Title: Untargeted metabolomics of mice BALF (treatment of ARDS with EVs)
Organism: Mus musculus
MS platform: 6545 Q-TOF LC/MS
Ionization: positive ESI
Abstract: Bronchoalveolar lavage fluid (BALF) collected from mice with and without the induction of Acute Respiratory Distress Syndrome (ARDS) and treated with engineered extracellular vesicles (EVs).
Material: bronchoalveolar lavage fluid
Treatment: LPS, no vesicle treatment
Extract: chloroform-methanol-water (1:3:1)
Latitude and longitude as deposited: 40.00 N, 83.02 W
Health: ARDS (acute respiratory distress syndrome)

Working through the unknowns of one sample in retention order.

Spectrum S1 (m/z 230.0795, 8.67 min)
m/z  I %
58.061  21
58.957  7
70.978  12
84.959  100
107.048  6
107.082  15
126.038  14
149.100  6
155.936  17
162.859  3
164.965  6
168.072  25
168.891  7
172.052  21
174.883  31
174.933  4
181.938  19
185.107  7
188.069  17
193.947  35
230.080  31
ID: Tentative composition C11H13NNaO3+. This ion alone may not settle the call. Much of the strong signal is not assigned to this ion.

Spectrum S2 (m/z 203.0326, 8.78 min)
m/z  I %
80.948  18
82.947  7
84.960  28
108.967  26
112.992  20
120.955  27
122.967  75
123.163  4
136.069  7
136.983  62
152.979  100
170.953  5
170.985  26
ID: Reads as inorganic or metal-containing ion. This scan alone may not settle the call.

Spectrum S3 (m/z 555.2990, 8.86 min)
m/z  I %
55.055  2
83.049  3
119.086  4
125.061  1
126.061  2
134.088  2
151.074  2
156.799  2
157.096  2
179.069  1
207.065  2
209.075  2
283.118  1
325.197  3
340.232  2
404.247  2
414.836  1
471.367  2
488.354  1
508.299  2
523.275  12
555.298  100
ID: Tentative composition C32H43O8+.

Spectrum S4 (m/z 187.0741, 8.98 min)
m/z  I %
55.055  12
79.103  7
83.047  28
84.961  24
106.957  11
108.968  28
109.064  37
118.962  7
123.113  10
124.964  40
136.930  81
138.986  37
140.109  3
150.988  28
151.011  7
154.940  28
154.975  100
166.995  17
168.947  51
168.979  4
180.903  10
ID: Ion formula C10H12NaO2+; adduct and structure open. This ion alone may not settle the call. Much of the strong signal is not assigned to this ion.

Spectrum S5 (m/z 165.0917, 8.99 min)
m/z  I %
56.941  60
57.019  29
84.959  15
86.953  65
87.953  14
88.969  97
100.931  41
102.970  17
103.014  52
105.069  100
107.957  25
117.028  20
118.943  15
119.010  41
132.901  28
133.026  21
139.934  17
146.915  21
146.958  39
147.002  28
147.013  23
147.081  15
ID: Likely formula C10H12O2 ([M+H]+, ion C10H13O2+). Much of the strong signal is not assigned to this ion.

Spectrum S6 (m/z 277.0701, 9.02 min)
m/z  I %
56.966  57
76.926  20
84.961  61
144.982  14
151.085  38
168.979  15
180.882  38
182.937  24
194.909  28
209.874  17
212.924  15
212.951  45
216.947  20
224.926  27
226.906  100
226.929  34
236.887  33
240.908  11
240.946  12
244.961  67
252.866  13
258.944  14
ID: Tentative composition C12H14NaO6+. This ion alone may not settle the call. Much of the strong signal is not assigned to this ion.

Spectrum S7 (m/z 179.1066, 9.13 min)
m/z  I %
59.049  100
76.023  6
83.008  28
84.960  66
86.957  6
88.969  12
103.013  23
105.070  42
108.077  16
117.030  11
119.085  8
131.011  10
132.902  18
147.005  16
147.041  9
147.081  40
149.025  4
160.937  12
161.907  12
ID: Likely formula C11H14O2 ([M+H]+, ion C11H15O2+). Much of the strong signal is not assigned to this ion.

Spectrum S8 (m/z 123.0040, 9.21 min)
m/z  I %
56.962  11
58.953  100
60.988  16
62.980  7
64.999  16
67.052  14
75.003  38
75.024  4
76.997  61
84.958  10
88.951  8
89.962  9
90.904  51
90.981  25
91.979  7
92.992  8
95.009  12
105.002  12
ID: Reads as inorganic or metal-containing ion. This scan alone may not settle the call.

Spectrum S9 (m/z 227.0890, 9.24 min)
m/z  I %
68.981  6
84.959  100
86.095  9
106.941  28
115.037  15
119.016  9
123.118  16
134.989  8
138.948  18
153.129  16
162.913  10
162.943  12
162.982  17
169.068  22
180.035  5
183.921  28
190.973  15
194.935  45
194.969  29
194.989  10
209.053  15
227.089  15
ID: Formula: undetermined. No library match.

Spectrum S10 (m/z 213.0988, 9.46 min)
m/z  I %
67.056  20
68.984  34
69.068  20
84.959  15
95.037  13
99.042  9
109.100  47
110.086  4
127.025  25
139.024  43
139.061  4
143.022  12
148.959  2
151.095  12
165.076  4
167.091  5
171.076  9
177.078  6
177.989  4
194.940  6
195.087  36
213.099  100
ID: Tentative composition C7H17O7+. This scan alone may not settle the call.

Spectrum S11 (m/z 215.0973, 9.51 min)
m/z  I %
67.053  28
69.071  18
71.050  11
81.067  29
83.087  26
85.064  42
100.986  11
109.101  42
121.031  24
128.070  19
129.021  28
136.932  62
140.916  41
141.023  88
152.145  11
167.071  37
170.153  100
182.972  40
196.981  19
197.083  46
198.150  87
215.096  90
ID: Formula: undetermined. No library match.

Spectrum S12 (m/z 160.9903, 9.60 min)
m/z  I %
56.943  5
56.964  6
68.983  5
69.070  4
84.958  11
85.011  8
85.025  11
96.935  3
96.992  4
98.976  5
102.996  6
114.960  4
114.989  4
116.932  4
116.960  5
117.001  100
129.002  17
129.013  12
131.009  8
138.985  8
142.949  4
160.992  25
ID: Candidate ion formulas, none certain: C5H5O4S+ 0.11. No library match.

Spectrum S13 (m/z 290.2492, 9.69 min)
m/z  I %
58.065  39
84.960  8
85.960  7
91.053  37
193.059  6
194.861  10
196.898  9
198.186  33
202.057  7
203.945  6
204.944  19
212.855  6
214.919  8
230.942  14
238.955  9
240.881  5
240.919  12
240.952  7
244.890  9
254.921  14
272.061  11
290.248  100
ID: Likely formula C19H31NO ([M+H]+, ion C19H32NO+).

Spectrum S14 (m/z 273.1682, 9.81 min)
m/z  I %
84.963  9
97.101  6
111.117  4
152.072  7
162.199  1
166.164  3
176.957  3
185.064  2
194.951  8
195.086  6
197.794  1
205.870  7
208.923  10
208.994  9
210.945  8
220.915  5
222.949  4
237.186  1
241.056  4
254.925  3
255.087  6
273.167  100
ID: Formula: undetermined. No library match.

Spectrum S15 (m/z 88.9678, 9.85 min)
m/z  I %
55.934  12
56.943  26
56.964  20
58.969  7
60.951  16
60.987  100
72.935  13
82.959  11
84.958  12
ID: Reads as inorganic or metal-containing ion.

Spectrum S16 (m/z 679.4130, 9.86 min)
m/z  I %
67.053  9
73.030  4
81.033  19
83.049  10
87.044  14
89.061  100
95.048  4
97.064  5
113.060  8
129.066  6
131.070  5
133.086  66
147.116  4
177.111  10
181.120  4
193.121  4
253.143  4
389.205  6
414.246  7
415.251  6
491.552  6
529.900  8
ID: [M+H]+ of C30H62O16; a weak lead is HO-PEG15-OH, OCCOCCOCCOCCOCCOCCOCCOCCOCCOCCOCCOCCOCCOCCOCCO or something close to it.
Peaks:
m/z 73.030 C3H5O2+
m/z 81.033 C5H5O+
m/z 83.049 C5H7O+
m/z 87.044 C4H7O2+
m/z 89.061 C4H9O2+
m/z 97.064 C6H9O+
m/z 113.060 C6H9O2+
m/z 131.070 C6H11O3+
m/z 133.086 C6H13O3+
m/z 147.116 C11H15+
m/z 253.143 C14H21O4+
m/z 389.205 C15H33O11+
m/z 415.251 C18H39O10+
Possible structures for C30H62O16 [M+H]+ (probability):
HO-PEG15-OH, OCCOCCOCCOCCOCCOCCOCCOCCOCCOCCOCCOCCOCCOCCOCCO: 0.36
none of these: 0.64

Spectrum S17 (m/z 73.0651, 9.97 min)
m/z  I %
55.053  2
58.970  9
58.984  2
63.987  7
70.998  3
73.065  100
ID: Likely formula C4H8O ([M+H]+, ion C4H9O+).

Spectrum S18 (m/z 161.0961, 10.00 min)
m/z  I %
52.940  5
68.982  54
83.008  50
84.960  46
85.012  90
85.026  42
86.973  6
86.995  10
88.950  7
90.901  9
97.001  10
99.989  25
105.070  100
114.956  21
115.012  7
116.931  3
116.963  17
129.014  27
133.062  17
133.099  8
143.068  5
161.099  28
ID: Tentative composition C11H13O+. This scan alone may not settle the call. Much of the strong signal is not assigned to this ion.

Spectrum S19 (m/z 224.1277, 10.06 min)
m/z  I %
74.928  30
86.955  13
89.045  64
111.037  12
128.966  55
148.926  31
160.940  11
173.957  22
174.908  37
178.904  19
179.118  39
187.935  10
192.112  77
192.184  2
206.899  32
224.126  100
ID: Tentative composition C10H19NNaO3+. This ion alone may not settle the call. Much of the strong signal is not assigned to this ion.

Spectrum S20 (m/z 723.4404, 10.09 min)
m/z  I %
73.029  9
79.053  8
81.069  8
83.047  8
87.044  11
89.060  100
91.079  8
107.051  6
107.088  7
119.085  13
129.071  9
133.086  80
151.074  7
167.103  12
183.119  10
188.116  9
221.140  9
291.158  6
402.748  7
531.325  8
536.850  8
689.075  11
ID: [M+H]+ of C32H66O17, probably HO-PEG16-OH, OCCOCCOCCOCCOCCOCCOCCOCCOCCOCCOCCOCCOCCOCCOCCOCCO.
Peaks:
m/z 73.029 C3H5O2+
m/z 79.053 C6H7+
m/z 81.069 C6H9+
m/z 87.044 C4H7O2+
m/z 89.060 C4H9O2+
m/z 119.085 C9H11+
m/z 129.071 C10H9+
m/z 133.086 C6H13O3+
m/z 151.074 C9H11O2+
m/z 221.140 C10H21O5+
m/z 291.158 C17H23O4+
Possible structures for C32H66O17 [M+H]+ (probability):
HO-PEG16-OH, OCCOCCOCCOCCOCCOCCOCCOCCOCCOCCOCCOCCOCCOCCOCCOCCO: 0.85
none of these: 0.15

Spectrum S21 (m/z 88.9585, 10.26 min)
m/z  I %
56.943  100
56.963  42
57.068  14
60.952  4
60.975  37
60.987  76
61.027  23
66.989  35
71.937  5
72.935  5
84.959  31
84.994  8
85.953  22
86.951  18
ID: Reads as inorganic or metal-containing ion.

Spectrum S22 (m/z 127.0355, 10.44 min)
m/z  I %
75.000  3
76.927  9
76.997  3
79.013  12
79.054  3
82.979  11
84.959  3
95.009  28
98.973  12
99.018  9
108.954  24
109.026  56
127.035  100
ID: Likely magnesium adduct ion: MgC3H7N2O2+. This scan alone may not settle the call.
